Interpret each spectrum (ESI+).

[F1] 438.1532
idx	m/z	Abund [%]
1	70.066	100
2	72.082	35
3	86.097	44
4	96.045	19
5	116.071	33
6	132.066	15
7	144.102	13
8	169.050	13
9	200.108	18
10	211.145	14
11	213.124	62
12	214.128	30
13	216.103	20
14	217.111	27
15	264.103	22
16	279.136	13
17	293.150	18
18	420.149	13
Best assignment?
Low-mass fragments fit 132.066 C5H10NO3+, 116.071 C5H10NO2+, 96.045 C5H6NO+, 86.097 C5H12N+, 72.082 C4H10N+, 70.066 C4H8N+. Possible markers: 86.097 (leucine or isoleucine immonium), 70.066 (proline immonium). Formula candidates: C16H28N3O9S+ (score 0.18, explains 96%). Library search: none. Retention time: 499 s.

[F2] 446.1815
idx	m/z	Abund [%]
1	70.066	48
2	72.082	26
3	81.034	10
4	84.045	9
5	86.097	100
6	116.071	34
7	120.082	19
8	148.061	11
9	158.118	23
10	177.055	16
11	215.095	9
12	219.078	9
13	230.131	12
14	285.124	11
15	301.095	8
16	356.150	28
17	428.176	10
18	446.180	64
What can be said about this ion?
Low-mass fragments fit 158.118 C8H16NO2+, 120.082 C8H10N+, 116.071 C5H10NO2+, 86.097 C5H12N+, 84.045 C4H6NO+, 81.034 C5H5O+, 72.082 C4H10N+, 70.066 C4H8N+. Possible markers: 120.082 (phenylalanine immonium), 86.097 (leucine or isoleucine immonium), 70.066 (proline immonium). No formula scored well. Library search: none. Retention time: 499 s.

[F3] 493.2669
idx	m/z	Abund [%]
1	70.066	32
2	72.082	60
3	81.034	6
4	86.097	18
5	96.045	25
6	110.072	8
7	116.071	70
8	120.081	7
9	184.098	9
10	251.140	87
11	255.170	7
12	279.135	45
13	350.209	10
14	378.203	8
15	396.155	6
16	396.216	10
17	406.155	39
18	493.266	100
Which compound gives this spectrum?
Likely formula C24H36N4O7 ([M+H]+, ion C24H37N4O7+). (p = 0.83). Retention time: 501 s.
Peak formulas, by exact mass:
- 493.266 precursor
- 378.203 C19H28N3O5+ (loss of C5H9NO2)
- 350.209 C18H28N3O4+ (loss of C6H9NO3)
- 279.135 C14H19N2O4+
- 251.140 C13H19N2O3+
- 184.098 C9H14NO3+
- 120.081 C8H10N+
- 116.071 C5H10NO2+
- 110.072 C5H8N3+
- 96.045 C5H6NO+
- 86.097 C5H12N+
- 81.034 C5H5O+
- 72.082 C4H10N+
- 70.066 C4H8N+

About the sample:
Source given for the study: cereal vinegar sediment (food)
Mass spectrometer: Q Exactive HF-X
This injection: method: positive mode, HSS T3, Q Exactive HF-X; extract: 80% methanol; material: cereal vinegar sediment
Study: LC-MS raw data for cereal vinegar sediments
